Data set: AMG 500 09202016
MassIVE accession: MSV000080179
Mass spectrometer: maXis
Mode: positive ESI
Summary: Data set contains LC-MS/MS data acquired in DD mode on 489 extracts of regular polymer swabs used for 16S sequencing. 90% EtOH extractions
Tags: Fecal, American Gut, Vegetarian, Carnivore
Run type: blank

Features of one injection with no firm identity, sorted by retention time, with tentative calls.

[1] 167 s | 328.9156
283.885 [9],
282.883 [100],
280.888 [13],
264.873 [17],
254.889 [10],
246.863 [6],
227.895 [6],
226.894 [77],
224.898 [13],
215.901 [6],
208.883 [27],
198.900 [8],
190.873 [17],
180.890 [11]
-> Reads as inorganic or metal-containing ion. (p = 0.80)

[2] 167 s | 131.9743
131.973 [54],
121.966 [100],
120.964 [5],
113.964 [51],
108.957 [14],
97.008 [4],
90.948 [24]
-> Reads as iron adduct ion (FeC2H6NO2+). (p = 0.97)

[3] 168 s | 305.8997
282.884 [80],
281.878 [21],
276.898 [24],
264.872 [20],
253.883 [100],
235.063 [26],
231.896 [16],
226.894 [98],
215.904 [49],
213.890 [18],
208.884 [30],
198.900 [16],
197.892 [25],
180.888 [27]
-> Reads as inorganic or metal-containing ion. (p = 0.80)

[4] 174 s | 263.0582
261.130 [6],
256.890 [8],
236.067 [9],
235.063 [100] = C12H12ClN2O+ loss of CO,
226.894 [12],
217.052 [12] = C12H10ClN2+ loss of CH2O2,
196.958 [13],
191.040 [18],
189.022 [8] = C10H6ClN2+ loss of C3H6O2,
165.024 [5],
150.972 [12],
147.009 [8],
134.976 [6],
116.963 [9]
-> Ion C13H12ClN2O2+, likely [M+H]+ of C13H11ClN2O2; structure open. (p = 0.80)

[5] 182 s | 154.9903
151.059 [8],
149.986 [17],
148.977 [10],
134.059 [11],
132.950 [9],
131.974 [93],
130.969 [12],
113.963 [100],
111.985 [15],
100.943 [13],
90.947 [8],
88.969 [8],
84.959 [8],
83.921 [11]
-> Reads as inorganic or metal-containing ion. (p = 0.80)

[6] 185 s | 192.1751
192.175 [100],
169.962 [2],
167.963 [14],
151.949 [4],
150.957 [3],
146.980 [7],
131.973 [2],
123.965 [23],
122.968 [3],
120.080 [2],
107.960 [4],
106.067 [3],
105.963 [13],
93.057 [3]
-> No formula scored well. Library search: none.

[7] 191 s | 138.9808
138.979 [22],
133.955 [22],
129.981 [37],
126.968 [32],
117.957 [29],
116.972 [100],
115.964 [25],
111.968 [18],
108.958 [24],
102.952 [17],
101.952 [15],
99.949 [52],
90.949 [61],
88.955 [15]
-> Reads as inorganic or metal-containing ion. (p = 0.80)

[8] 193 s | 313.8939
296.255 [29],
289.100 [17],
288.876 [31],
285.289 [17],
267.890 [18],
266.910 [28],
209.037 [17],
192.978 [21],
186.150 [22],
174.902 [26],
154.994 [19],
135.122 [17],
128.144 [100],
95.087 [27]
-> No formula scored well. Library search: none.

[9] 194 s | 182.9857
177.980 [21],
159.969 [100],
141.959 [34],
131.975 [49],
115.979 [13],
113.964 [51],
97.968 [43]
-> Reads as inorganic or metal-containing ion. (p = 0.80)

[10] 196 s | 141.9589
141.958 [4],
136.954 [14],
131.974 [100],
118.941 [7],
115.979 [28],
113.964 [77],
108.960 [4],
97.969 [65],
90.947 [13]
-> Reads as inorganic or metal-containing ion. (p = 0.80)

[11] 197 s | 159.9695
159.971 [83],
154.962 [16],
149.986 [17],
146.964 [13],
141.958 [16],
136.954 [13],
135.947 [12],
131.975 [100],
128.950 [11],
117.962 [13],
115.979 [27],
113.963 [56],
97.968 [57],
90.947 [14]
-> Reads as inorganic or metal-containing ion. (p = 0.80)

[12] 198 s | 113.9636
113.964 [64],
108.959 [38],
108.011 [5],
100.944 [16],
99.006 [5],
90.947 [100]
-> Reads as inorganic or metal-containing ion. (p = 0.80)

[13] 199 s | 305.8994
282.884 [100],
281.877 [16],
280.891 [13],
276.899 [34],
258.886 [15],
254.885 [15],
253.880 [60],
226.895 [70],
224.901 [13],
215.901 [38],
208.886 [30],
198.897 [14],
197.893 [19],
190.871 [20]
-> Reads as inorganic or metal-containing ion. (p = 0.80)

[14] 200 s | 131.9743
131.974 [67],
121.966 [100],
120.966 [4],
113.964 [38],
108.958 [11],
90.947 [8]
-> Reads as iron adduct ion (FeC2H6NO2+). (p = 0.97)

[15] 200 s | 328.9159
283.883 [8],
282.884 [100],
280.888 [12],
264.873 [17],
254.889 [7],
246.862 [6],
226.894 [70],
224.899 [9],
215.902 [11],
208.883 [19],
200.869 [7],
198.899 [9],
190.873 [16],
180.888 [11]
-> Reads as inorganic or metal-containing ion. (p = 0.80)

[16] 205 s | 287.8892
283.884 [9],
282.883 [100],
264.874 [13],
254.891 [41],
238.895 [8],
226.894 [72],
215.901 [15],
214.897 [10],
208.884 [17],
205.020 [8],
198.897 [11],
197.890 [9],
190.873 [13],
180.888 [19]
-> Reads as inorganic or metal-containing ion. (p = 0.80)

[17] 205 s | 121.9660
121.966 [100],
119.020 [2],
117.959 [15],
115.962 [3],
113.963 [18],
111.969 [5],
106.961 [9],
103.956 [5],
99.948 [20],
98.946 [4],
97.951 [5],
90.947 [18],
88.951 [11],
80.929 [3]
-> Reads as inorganic or metal-containing ion. (p = 0.80)

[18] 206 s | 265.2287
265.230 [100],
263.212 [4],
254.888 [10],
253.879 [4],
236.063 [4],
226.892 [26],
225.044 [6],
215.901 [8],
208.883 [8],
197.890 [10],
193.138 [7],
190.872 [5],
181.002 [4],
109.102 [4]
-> No formula scored well. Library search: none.

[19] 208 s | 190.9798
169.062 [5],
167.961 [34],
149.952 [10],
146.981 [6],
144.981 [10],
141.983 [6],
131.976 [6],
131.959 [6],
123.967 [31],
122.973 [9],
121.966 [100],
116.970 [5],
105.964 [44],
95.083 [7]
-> Reads as inorganic or metal-containing ion. (p = 0.80)

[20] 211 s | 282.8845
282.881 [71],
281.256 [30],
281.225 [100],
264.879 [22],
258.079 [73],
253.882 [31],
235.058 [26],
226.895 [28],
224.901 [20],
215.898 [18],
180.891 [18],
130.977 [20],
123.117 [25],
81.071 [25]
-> No formula scored well. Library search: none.

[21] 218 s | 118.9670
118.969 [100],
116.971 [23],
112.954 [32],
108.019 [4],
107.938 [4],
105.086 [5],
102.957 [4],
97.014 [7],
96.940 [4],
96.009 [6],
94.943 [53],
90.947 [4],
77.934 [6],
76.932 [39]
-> Reads as inorganic or metal-containing ion. (p = 0.80)

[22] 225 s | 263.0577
235.064 [100] = C12H12ClN2O+ loss of CO,
226.895 [17],
221.022 [13] = C11H8ClNO2+•,
212.038 [9],
209.109 [9],
209.048 [10] = C10H10ClN2O+ loss of C3H2O,
191.033 [21],
189.061 [9],
187.018 [10] = C11H6ClN+•,
176.132 [10],
150.970 [14],
147.009 [13],
141.091 [9],
116.961 [17] = C3ClNO2+•
-> Tentative composition C13H12ClN2O2+. (p = 0.60)

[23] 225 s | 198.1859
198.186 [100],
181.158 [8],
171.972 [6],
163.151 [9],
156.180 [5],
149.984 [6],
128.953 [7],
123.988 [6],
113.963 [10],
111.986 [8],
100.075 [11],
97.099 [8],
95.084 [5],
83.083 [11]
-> Tentative composition C12H24NO+.

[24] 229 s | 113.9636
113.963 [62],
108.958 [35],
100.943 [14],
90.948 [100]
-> Reads as inorganic or metal-containing ion. (p = 0.80)

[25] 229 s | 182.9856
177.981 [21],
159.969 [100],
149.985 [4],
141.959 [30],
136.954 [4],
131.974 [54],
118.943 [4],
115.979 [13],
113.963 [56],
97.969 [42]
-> Reads as inorganic or metal-containing ion. (p = 0.80)

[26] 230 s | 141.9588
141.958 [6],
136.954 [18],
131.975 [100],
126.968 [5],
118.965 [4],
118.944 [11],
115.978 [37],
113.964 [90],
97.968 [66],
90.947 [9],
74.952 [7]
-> Reads as inorganic or metal-containing ion. (p = 0.80)

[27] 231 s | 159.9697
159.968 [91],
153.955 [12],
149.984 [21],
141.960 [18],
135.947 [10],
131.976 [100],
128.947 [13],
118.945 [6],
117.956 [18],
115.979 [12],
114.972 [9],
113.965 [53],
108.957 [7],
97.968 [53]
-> Reads as inorganic or metal-containing ion. (p = 0.80)

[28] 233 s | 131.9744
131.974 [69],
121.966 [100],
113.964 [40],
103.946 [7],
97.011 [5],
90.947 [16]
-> Reads as iron adduct ion (FeC2H6NO2+). (p = 0.97)

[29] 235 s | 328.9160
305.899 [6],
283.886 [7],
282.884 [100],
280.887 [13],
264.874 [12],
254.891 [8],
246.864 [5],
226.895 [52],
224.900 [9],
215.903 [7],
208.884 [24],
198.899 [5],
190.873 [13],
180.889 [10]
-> Reads as inorganic or metal-containing ion. (p = 0.80)
